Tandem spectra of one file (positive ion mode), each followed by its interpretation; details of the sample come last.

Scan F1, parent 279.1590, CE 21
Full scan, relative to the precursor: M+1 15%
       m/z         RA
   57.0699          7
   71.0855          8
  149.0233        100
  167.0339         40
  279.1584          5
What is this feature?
[M+H]+ of C16H22O4; best candidate, uncertain: MEHP, CCCCC(CC)COC(=O)c1ccccc1C(=O)O. Likely class: Benzene and substituted derivatives. Eluted at 702 s.
Structure candidates for C16H22O4 [M+H]+, most likely first: 67% MEHP, CCCCC(CC)COC(=O)c1ccccc1C(=O)O; 4% Octyl hydrogen phthalate, CCCCCCCCOC(=O)c1ccccc1C(=O)O; 29% other
Peaks: 57.0699 C4H9+; 71.0855 C5H11+; 149.0233 C8H5O3+; 167.0339 C8H7O4+; 279.1584 C16H23O4+ precursor

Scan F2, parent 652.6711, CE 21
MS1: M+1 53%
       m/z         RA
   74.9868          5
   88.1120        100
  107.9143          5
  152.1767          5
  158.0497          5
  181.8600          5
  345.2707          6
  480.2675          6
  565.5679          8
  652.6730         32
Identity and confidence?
Formula candidates: C41H86N3O2+ (score 0.26, explains 44%). Eluted at 707 s.

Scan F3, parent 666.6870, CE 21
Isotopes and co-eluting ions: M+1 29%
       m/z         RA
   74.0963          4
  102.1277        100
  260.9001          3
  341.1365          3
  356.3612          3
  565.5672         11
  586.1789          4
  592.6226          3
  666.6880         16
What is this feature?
Formula candidates: C42H88N3O2+ (score 0.35, explains 63%). Eluted at 704 s.

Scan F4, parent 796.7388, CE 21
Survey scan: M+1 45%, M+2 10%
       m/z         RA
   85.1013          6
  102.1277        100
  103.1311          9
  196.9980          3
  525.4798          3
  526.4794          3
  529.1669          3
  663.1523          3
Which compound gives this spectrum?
Tentative composition C49H98NO6+. Eluted at 704 s.
Peaks: 85.1013 C6H13+

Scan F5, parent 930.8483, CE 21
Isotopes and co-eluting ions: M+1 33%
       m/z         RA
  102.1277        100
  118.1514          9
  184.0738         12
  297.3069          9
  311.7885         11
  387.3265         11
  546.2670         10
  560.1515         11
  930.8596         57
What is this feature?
Tentative composition C59H112NO6+. Eluted at 702 s.
Peaks: 184.0738 C9H12O4+•; 387.3265 C26H43O2+

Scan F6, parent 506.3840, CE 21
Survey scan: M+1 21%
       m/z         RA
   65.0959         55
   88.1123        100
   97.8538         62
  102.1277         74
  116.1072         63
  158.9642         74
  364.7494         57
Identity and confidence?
Tentative composition C30H52NO5+. Some main peaks are unassigned, so the spectrum may be mixed. Eluted at 707 s.

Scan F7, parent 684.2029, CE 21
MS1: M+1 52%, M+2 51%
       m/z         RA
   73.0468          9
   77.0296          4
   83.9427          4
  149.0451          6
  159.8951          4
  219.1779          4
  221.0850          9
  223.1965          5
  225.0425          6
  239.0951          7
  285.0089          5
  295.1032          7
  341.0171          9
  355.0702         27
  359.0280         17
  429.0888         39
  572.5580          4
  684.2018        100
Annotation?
Likely siloxane background ion. Eluted at 702 s.

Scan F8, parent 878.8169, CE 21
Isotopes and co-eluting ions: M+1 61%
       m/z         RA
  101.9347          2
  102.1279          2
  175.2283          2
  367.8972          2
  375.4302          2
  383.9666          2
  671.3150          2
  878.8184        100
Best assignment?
Tentative composition C55H108NO6+. This scan alone may not settle the call. Eluted at 706 s.

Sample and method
Sample origin: Homo sapiens; human cytomegalovirus
Acquired on: Thermo Orbitrap Exploris 240
Treatment: HCMV infection with vehicle (water)
Method: positive mode, reversed phase C18
Material: cultured primary fibroblast cells
Time: 72 hours post infection
Strain: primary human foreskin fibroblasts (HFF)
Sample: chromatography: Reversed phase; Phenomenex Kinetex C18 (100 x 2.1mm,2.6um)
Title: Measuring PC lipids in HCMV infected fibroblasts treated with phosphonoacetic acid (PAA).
